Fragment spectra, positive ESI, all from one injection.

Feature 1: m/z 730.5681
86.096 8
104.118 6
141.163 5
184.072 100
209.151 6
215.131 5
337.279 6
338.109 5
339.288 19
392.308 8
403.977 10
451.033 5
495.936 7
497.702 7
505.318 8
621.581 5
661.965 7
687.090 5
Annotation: Ion formula probably C41H81NO7P+. This scan alone may not settle the call. (p = 0.88). It comes off at 6.3 min.
Assigned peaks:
  86.096: C5H12N+
  141.163: C10H21+
  339.288: C21H39O3+
  621.581: C40H77O4+

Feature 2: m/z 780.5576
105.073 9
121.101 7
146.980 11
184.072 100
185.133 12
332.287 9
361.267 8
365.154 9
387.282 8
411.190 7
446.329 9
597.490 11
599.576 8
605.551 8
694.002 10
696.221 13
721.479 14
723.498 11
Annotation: A weak lead: PC 36:4;O, C44H80NO9P, [M+H-H2O]+. (p = 0.58). It comes off at 6.7 min.
Assigned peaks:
  121.101: C9H13+
  185.133: C14H17+
  411.190: C21H32O6P+
  597.490: C39H65O4+
  599.576: C41H75O2+
  605.551: C39H73O4+
  721.479: C41H70O8P+ loss of C3H9N
  723.498: C41H72O8P+ loss of C3H7N

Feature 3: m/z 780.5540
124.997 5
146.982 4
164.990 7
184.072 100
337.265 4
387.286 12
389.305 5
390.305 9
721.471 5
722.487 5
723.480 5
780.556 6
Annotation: Likely formula C44H78NO8P ([M+H]+, ion C44H79NO8P+). Class: Glycerophospholipids. (p = 0.97). It comes off at 7.3 min.
Assigned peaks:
  387.286: C25H39O3+
  389.305: C25H41O3+
  780.556: C44H79NO8P+ precursor

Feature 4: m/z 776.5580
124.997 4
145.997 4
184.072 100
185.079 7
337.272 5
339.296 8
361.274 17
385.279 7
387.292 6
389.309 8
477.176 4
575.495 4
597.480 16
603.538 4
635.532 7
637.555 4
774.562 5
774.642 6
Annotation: Ion formula probably C45H79NO7P+. Class: Glycerophospholipids. (p = 0.58). It comes off at 7.3 min.
Assigned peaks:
  185.079: C9H13O4+
  337.272: C21H37O3+
  361.274: C23H37O3+
  603.538: C39H71O4+
  637.555: C43H73O3+

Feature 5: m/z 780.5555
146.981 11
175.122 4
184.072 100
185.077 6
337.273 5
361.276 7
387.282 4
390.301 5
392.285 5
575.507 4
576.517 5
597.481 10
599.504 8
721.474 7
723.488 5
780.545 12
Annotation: Likely the lipid PC 36:5 (C44H78NO8P, [M+H]+). (p = 0.82). It comes off at 7.3 min.
Assigned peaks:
  337.273: C21H37O3+
  390.301: C24H40NO3+
  599.504: C39H67O4+
  721.474: C41H70O8P+ loss of C3H9N
  723.488: C41H72O8P+ loss of C3H7N
  780.545: C44H79NO8P+ precursor

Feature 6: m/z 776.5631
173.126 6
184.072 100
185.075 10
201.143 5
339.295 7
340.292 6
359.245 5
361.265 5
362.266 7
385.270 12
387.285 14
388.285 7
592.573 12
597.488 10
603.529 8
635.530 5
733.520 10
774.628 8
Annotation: Ion formula probably C45H79NO7P+. This scan alone may not settle the call. (p = 0.75). It comes off at 7.4 min.
Assigned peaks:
  387.285: C25H39O3+
  388.285: C24H38NO3+
  733.520: C43H74O7P+ loss of C2H5N

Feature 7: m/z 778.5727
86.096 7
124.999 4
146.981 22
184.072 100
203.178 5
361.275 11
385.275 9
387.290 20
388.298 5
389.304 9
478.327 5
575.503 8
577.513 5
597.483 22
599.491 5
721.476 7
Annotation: Ion formula probably C45H81NO7P+. It comes off at 7.4 min.
Assigned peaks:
  86.096: C5H12N+
  124.999: C2H6O4P+
  203.178: C15H23+
  361.275: C23H37O3+
  387.290: C25H39O3+
  389.304: C25H41O3+
  478.327: C24H49NO6P+
  575.503: C37H67O4+

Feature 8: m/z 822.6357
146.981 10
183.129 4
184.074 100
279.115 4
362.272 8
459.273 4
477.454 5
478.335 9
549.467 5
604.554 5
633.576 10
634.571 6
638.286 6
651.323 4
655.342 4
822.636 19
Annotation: Likely the lipid PC O-40:5 (C48H88NO7P, [M+H]+). (p = 0.75). It comes off at 7.6 min.

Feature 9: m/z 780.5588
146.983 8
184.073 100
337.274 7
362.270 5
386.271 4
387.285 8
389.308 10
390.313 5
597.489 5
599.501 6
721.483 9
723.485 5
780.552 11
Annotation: Likely the lipid PC 36:5 (C44H78NO8P, [M+H]+). This scan alone may not settle the call. (p = 0.71). It comes off at 7.7 min.
Assigned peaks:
  146.983: C4H4O4P+
  337.274: C21H37O3+
  362.270: C22H36NO3+
  387.285: C25H39O3+
  599.501: C39H67O4+
  721.483: C41H70O8P+ loss of C3H9N
  780.552: C44H79NO8P+ precursor

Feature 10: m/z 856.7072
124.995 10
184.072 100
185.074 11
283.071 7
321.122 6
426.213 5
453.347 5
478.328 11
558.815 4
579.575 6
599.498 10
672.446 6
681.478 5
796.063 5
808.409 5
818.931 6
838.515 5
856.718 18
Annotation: A weak lead: PC O-42:2, C50H98NO7P, [M+H]+. This scan alone may not settle the call. (p = 0.69). It comes off at 7.7 min.
Assigned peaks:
  283.071: C13H16O5P+
  321.122: C17H22O4P+
  478.328: C24H49NO6P+
  579.575: C38H75O3+
  856.718: C50H99NO7P+ precursor

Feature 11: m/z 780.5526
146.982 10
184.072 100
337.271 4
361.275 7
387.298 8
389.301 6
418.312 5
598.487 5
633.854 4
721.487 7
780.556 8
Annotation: Likely formula C44H78NO8P ([M+H]+, ion C44H79NO8P+). Class: Glycerophospholipids. (p = 0.98). It comes off at 7.8 min.
Assigned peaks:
  337.271: C21H37O3+
  361.275: C23H37O3+
  389.301: C25H41O3+
  780.556: C44H79NO8P+ precursor

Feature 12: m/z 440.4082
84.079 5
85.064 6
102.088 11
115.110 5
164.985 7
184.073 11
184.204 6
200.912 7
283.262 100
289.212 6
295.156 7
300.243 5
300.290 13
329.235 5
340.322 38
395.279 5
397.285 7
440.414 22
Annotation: Ion formula probably C27H54NO3+. This scan alone may not settle the call. (p = 0.70). It comes off at 7.9 min.
Assigned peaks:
  84.079: C5H10N+
  85.064: C5H9O+
  184.204: C12H26N+
  283.262: C18H35O2+
  300.290: C18H38NO2+
  340.322: C21H42NO2+
  440.414: C27H54NO3+ precursor

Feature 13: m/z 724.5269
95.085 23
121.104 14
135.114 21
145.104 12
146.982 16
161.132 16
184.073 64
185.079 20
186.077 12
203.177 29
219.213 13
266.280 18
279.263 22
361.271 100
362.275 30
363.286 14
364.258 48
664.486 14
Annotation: Likely formula C41H74NO7P ([M+H]+, ion C41H75NO7P+). Class: Glycerophospholipids. (p = 0.99). It comes off at 8.0 min.
Assigned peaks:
  95.085: C7H11+
  161.132: C12H17+
  185.079: C9H13O4+
  203.177: C15H23+
  361.271: C23H37O3+
  363.286: C23H39O3+
  364.258: C18H39NO4P+

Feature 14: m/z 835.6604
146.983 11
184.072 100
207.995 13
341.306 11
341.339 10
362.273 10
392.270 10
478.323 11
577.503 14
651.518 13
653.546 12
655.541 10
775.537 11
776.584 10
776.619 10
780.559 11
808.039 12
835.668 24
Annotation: A weak lead: PS O-39:1, C45H88NO9P, [M+NH4]+. This scan alone may not settle the call. (p = 0.52). It comes off at 8.0 min.
Assigned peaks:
  146.983: C4H4O4P+
  341.339: C22H45O2+
  776.584: C42H83NO9P+ loss of C3H9N
  776.619: C43H87NO8P+ loss of C2H5NO

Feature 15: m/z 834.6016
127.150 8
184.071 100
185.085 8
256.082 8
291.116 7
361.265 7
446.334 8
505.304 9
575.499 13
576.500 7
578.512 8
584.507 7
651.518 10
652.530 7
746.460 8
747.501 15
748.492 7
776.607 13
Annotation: Ion formula probably C48H85NO8P+. (p = 0.75). It comes off at 8.2 min.
Assigned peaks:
  446.334: C24H49NO4P+
  505.304: C29H46O5P+
  576.500: C36H66NO4+
  578.512: C36H68NO4+
  748.492: C42H71NO8P+ loss of C6H14

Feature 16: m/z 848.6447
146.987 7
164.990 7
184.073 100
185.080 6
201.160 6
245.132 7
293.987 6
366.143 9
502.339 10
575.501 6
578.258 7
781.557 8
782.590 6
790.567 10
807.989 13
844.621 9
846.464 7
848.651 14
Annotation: A weak lead: PC O-42:6, C50H90NO7P, [M+H]+. This scan alone may not settle the call. (p = 0.67). It comes off at 8.2 min.
Assigned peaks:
  185.080: C9H13O4+
  575.501: C37H67O4+
  782.590: C48H81NO5P+ loss of C2H10O2
  790.567: C46H81NO7P+ loss of C4H10
  848.651: C50H91NO7P+ precursor

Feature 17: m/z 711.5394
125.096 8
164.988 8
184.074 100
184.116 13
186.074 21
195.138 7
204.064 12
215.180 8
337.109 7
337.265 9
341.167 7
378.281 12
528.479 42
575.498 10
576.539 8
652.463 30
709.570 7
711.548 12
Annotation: A weak lead: SM 35:4;O2, C40H75N2O6P, [M+H]+. (p = 0.58). It comes off at 8.2 min.
Assigned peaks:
  125.096: C8H13O+
  195.138: C12H19O2+
  215.180: C16H23+
  528.479: C35H62NO2+
  652.463: C37H67NO6P+ loss of C3H9N
  711.548: C40H76N2O6P+ precursor

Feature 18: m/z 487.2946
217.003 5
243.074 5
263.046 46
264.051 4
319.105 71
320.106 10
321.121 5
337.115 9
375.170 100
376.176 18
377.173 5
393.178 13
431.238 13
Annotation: Ion formula probably C29H44O4P+. This scan alone may not settle the call. (p = 0.80). It comes off at 8.3 min.
Assigned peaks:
  217.003: C11H6O3P+
  263.046: C13H12O4P+
  321.121: C17H22O4P+
  375.170: C21H28O4P+

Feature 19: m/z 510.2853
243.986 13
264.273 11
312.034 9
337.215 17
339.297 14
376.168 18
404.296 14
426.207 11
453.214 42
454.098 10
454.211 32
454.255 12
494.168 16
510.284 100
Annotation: Ranked ion formulas (unconfirmed): C30H40NO6+ (56% of fragment height). It comes off at 8.4 min.

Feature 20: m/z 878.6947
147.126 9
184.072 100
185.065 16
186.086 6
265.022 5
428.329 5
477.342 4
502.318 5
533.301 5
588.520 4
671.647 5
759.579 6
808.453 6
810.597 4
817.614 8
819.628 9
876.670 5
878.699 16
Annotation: A weak lead: PC O-44:5, C52H96NO7P, [M+H]+. (p = 0.58). It comes off at 8.6 min.
Assigned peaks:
  819.628: C49H88O7P+ loss of C3H9N
  878.699: C52H97NO7P+ precursor

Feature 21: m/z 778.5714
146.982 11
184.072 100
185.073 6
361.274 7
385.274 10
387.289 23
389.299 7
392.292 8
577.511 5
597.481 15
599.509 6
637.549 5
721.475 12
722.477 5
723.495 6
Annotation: Likely formula C45H80NO7P ([M+H]+, ion C45H81NO7P+). (p = 0.73). It comes off at 8.8 min.
Assigned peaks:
  146.982: C4H4O4P+
  361.274: C23H37O3+
  387.289: C25H39O3+

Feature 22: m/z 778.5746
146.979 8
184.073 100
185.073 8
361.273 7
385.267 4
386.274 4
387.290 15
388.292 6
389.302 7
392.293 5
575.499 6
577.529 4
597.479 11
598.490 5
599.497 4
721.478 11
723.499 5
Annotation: Likely formula C45H80NO7P ([M+H]+, ion C45H81NO7P+). (p = 0.72). It comes off at 8.8 min.
Assigned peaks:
  361.273: C23H37O3+
  387.290: C25H39O3+
  389.302: C25H41O3+
  598.490: C35H69NO4P+

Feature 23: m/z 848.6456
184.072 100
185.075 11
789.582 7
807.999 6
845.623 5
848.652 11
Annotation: A weak lead: PC O-42:6, C50H90NO7P, [M+H]+. This scan alone may not settle the call. (p = 0.66). It comes off at 8.8 min.
Assigned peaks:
  789.582: C47H82O7P+ loss of C3H9N

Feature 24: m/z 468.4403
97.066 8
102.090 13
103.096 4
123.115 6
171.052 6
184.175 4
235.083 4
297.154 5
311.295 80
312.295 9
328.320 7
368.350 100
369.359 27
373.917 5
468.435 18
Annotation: Tentatively CCCCCCCCCCCCCCCCCC(=O)OCCN1C(C)(C)CC(O)CC1(C)C or a related isomer (C29H57NO3, [M+H]+). Class: Fatty Acyls. (p = 0.61). It comes off at 8.9 min.
Structure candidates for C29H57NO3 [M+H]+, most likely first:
  CCCCCCCCCCCCCCCCCC(=O)OCCN1C(C)(C)CC(O)CC1(C)C: 0.61
  other: 0.39
Assigned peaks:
  97.066: C6H9O+
  102.090: C5H12NO+
  123.115: C9H15+
  311.295: C20H39O2+
  328.320: C20H42NO2+
  368.350: C23H46NO2+
  468.435: C29H58NO3+ precursor

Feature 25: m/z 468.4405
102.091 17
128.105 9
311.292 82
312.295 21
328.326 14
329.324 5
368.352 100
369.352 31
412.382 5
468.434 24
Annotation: Tentatively CCCCCCCCCCCCCCCCCC(=O)OCCN1C(C)(C)CC(O)CC1(C)C or a related isomer (C29H57NO3, [M+H]+). Class: Fatty Acyls. (p = 0.61). It comes off at 8.9 min.
Structure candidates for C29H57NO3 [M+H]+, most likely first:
  CCCCCCCCCCCCCCCCCC(=O)OCCN1C(C)(C)CC(O)CC1(C)C: 0.61
  other: 0.39
Assigned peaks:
  102.091: C5H12NO+
  311.292: C20H39O2+
  368.352: C23H46NO2+
  468.434: C29H58NO3+ precursor

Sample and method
Organism or sample type: Homo sapiens
Mass spectrometer: maXis
Clinical group: cystic fibrosis
Method: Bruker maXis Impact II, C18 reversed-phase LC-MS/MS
Extract: ethyl acetate and methanol
Material: sputum
Data set: Longitudinal CF Sputum Samples
